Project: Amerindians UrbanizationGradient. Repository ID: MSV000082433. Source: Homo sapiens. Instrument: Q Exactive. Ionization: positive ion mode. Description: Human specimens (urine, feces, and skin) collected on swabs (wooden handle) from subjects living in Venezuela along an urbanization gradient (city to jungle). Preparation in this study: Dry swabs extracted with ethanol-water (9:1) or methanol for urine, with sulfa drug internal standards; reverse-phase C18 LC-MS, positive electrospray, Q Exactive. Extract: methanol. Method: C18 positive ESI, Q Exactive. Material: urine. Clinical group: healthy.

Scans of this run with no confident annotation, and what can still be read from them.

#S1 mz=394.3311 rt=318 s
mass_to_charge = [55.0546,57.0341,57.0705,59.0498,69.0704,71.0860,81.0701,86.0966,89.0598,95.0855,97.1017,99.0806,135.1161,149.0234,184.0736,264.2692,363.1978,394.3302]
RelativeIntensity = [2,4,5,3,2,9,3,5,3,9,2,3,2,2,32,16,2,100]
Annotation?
Fragments with one fitting formula: 99.0806 C6H11O+, 97.1017 C7H13+, 95.0855 C7H11+, 89.0598 C4H9O2+, 86.0966 C5H12N+, 81.0701 C6H9+, 71.0860 C5H11+, 69.0704 C5H9+, 59.0498 C3H7O+, 57.0705 C4H9+, 57.0341 C3H5O+, 55.0546 C4H7+. No formula scored well. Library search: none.

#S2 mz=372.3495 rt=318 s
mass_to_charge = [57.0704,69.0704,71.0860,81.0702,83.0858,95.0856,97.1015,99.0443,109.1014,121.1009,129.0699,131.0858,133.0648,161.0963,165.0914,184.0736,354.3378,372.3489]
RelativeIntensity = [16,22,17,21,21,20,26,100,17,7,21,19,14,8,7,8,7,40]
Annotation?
Tentative composition C22H46NO3+. (p = 0.73).
Assigned peaks: 372.3489: precursor | 354.3378: C22H44NO2+ loss of H2O | 131.0858: C10H11+ | 121.1009: C9H13+ | 109.1014: C8H13+ | 99.0443: C5H7O2+ | 97.1015: C7H13+ | 95.0856: C7H11+ | 83.0858: C6H11+ | 81.0702: C6H9+ | 71.0860: C5H11+ | 69.0704: C5H9+ | 57.0704: C4H9+

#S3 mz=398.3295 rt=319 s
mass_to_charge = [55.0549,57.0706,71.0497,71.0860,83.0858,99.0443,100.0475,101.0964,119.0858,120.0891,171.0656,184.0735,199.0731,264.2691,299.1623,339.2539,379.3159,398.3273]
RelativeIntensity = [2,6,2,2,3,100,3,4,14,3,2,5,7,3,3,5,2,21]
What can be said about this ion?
Tentative composition C23H44NO4+. (p = 0.71).
Assigned peaks: 398.3273: precursor | 339.2539: C20H35O4+ loss of C3H9N | 119.0858: C9H11+ | 101.0964: C6H13O+ | 99.0443: C5H7O2+ | 57.0706: C4H9+

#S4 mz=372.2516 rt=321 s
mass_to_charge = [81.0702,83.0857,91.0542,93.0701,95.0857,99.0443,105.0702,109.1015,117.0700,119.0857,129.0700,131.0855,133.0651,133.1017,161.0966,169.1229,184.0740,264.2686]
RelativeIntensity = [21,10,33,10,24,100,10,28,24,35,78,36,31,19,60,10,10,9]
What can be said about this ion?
C23H34NO3+; most likely C23H30O3 as [M+NH4]+. No structure assigned. This scan alone may not settle the call. (p = 0.72).
Assigned peaks: 169.1229: C10H17O2+ | 161.0966: C11H13O+ | 133.1017: C10H13+ | 133.0651: C9H9O+ | 131.0855: C10H11+ | 129.0700: C10H9+ | 119.0857: C9H11+ | 117.0700: C9H9+ | 109.1015: C8H13+ | 105.0702: C8H9+ | 99.0443: C5H7O2+ | 95.0857: C7H11+ | 93.0701: C7H9+ | 91.0542: C7H7+ | 83.0857: C6H11+ | 81.0702: C6H9+

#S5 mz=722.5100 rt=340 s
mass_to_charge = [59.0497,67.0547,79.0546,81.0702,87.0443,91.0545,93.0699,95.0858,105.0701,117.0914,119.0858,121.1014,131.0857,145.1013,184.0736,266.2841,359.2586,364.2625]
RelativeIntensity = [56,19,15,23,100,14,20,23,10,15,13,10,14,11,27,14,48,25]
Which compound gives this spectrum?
Tentative composition C41H73NO7P+. Likely class: Glycerophospholipids. (p = 0.69).
Assigned peaks: 359.2586: C23H35O3+ | 266.2841: C18H36N+ | 184.0736: C5H15NO4P+ | 145.1013: C11H13+ | 131.0857: C10H11+ | 121.1014: C9H13+ | 119.0858: C9H11+ | 117.0914: C6H13O2+ | 105.0701: C8H9+ | 95.0858: C7H11+ | 93.0699: C7H9+ | 91.0545: C7H7+ | 87.0443: C4H7O2+ | 81.0702: C6H9+ | 79.0546: C6H7+ | 67.0547: C5H7+ | 59.0497: C3H7O+

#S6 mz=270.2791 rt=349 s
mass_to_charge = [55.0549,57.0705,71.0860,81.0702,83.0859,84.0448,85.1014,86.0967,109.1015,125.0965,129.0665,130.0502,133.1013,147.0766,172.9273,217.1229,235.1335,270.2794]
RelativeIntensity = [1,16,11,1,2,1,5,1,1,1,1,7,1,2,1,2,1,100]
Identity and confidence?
Tentative composition C17H36NO+. (p = 0.78).
Assigned peaks: 270.2794: precursor | 125.0965: C8H13O+ loss of C9H23N | 109.1015: C8H13+ loss of C9H23NO | 86.0967: C5H12N+ loss of C12H24O | 85.1014: C6H13+ loss of C11H23NO | 83.0859: C6H11+ loss of C11H25NO | 81.0702: C6H9+ loss of C11H27NO | 71.0860: C5H11+ loss of C12H25NO | 57.0705: C4H9+ | 55.0549: C4H7+

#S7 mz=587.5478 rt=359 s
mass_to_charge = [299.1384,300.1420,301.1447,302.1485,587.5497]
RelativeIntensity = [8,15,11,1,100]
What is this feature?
The ion is C36H72N2NaO2+. This ion alone may not settle the call.

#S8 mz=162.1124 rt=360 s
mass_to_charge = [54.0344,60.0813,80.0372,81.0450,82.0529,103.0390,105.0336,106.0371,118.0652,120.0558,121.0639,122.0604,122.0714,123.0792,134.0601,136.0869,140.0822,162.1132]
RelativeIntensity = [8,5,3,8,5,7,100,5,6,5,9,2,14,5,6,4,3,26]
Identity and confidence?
The ion is C7H16NO3+. Much of the strong signal is not assigned to this ion.

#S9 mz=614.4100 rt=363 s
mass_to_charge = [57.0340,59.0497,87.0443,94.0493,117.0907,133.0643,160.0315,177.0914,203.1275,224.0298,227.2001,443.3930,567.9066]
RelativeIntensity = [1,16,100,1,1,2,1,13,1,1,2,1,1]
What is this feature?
Tentative composition C29H60NO12+. (p = 0.52).
Assigned peaks: 177.0914: C11H13O2+ | 87.0443: C4H7O2+ | 59.0497: C3H7O+

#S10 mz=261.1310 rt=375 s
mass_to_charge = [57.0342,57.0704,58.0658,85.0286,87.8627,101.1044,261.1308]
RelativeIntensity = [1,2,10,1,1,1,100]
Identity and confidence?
The ion is C10H22NaO6+. This ion alone may not settle the call.

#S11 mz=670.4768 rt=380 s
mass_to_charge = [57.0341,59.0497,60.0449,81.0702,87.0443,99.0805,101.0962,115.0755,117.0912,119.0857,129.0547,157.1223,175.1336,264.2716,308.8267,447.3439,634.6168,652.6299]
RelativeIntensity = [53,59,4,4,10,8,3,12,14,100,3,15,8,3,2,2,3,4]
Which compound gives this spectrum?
Fragments with one fitting formula: 119.0857 C9H11+, 117.0912 C6H13O2+, 87.0443 C4H7O2+, 59.0497 C3H7O+, 57.0341 C3H5O+. No formula scored well. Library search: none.

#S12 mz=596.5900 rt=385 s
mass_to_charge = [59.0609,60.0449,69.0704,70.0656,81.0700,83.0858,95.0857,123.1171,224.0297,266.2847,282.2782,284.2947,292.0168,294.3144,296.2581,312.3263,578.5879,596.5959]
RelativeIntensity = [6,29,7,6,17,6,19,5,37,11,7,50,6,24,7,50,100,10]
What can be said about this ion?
Fragments with one fitting formula: 123.1171 C9H15+, 95.0857 C7H11+, 83.0858 C6H11+, 81.0700 C6H9+, 70.0656 C4H8N+, 69.0704 C5H9+, 60.0449 C2H6NO+, 59.0609 C2H7N2+. No formula scored well. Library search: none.

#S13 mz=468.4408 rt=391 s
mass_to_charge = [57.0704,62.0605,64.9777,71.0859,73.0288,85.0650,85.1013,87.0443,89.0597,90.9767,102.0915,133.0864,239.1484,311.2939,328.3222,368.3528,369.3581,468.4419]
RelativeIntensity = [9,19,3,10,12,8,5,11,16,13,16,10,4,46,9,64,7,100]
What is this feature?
C29H58NO3+; most likely C29H57NO3 as [M+H]+. No structure assigned. (p = 0.73).
Assigned peaks: 468.4419: precursor | 368.3528: C23H46NO2+ loss of C6H12O | 328.3222: C20H42NO2+ loss of C9H16O | 311.2939: C20H39O2+ loss of C9H19NO | 102.0915: C5H12NO+ | 87.0443: C4H7O2+ | 85.1013: C6H13+ | 85.0650: C5H9O+ | 73.0288: C3H5O2+ | 71.0859: C5H11+ | 62.0605: C2H8NO+ | 57.0704: C4H9+
Ranked candidates for C29H57NO3 [M+H]+: 0.29 CCCCCCCCCCCCCCCCCC(=O)OCCN1C(C)(C)CC(O)CC1(C)C | 0.71 something else

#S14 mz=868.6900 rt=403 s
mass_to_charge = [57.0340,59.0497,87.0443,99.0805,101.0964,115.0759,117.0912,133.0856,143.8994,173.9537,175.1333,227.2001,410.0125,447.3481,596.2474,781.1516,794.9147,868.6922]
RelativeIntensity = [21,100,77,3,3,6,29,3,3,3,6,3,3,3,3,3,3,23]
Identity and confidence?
Probably HexCer 42:0;O4, C48H95NO10, as [M+Na]+. This ion alone may not settle the call. (p = 0.74).
Assigned peaks: 868.6922: precursor | 175.1333: C9H19O3+ | 117.0912: C6H13O2+ | 115.0759: C6H11O2+ | 87.0443: C4H7O2+ | 59.0497: C3H7O+ | 57.0340: C3H5O+

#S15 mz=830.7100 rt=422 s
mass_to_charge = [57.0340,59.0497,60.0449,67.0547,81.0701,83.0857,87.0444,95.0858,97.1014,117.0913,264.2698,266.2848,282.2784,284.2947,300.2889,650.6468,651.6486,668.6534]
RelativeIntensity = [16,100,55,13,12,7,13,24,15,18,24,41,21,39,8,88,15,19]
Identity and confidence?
Tentatively the lipid HexCer 42:0;O3 (C48H95NO9, [M+H]+). (p = 0.52).
Assigned peaks: 668.6534: C42H86NO4+ loss of C6H10O5 | 650.6468: C42H84NO3+ loss of C6H12O6 | 300.2889: C18H38NO2+ | 284.2947: C18H38NO+ | 282.2784: C18H36NO+ | 266.2848: C18H36N+ | 264.2698: C18H34N+ | 117.0913: C6H13O2+ | 97.1014: C7H13+ | 95.0858: C7H11+ | 87.0444: C4H7O2+ | 83.0857: C6H11+ | 81.0701: C6H9+ | 67.0547: C5H7+ | 60.0449: C2H6NO+ | 59.0497: C3H7O+ | 57.0340: C3H5O+

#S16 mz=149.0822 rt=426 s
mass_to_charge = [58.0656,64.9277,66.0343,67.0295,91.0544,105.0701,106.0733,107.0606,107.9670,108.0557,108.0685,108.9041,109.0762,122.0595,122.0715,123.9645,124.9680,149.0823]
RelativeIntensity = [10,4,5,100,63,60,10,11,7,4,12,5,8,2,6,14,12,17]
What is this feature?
C7H9N4+; most likely C7H8N4 as [M+H]+. No structure assigned.

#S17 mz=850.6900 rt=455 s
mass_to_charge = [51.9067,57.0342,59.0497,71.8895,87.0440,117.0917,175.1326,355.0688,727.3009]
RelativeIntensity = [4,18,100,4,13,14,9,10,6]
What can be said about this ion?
Fragments with one fitting formula: 117.0917 C6H13O2+, 87.0440 C4H7O2+, 59.0497 C3H7O+, 57.0342 C3H5O+. No formula scored well. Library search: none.

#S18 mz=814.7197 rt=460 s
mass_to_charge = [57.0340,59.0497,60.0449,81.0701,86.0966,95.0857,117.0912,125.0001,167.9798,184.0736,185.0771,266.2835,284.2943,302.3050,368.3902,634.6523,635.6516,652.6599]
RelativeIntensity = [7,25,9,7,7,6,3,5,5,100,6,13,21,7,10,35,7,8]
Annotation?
Fragments with one fitting formula: 95.0857 C7H11+, 86.0966 C5H12N+, 81.0701 C6H9+, 60.0449 C2H6NO+, 59.0497 C3H7O+, 57.0340 C3H5O+. No formula scored well. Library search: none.

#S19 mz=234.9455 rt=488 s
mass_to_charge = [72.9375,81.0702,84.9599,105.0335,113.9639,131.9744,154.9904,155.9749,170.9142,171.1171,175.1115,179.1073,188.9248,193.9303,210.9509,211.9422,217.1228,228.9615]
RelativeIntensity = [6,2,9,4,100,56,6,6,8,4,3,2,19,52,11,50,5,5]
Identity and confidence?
Reads as iron adduct ion (FeC6H8O4Cl+). (p = 0.53)

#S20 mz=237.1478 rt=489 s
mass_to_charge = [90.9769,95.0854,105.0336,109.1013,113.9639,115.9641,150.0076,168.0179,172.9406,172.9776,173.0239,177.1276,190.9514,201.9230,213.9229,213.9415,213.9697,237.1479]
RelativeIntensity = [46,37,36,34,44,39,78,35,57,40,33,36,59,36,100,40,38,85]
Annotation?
Tentative composition C14H21O3+. Much of the strong signal is not assigned to this ion.

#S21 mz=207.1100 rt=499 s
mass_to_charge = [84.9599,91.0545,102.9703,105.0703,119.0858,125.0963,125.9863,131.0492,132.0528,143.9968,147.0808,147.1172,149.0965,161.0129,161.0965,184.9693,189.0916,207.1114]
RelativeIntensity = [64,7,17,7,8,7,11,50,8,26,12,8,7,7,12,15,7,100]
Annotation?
Tentative composition C9H16N2NaO2+. This ion alone may not settle the call. Much of the strong signal is not assigned to this ion.

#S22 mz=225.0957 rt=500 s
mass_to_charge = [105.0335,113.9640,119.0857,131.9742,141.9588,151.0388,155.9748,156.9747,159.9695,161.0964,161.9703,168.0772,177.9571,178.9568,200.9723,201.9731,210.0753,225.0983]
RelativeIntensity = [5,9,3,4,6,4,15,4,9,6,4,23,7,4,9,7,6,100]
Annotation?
Fragments with one fitting formula: 119.0857 C9H11+. No formula scored well. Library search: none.

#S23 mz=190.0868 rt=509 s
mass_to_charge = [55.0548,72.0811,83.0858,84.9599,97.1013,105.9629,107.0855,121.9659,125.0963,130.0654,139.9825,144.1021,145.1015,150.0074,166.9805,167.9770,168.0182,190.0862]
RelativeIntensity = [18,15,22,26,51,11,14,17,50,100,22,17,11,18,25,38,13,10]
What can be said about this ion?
Likely Indole-3-propionic acid, O=C(O)CCc1c[nH]c2ccccc12 or a close isomer (C11H11NO2, [M+H]+). Much of the strong signal is not assigned to this ion.

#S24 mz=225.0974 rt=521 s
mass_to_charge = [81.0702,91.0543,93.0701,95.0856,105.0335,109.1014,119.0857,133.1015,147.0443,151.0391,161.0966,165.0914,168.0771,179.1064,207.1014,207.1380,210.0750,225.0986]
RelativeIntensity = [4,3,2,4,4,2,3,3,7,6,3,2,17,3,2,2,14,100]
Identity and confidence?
No formula scored well. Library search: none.
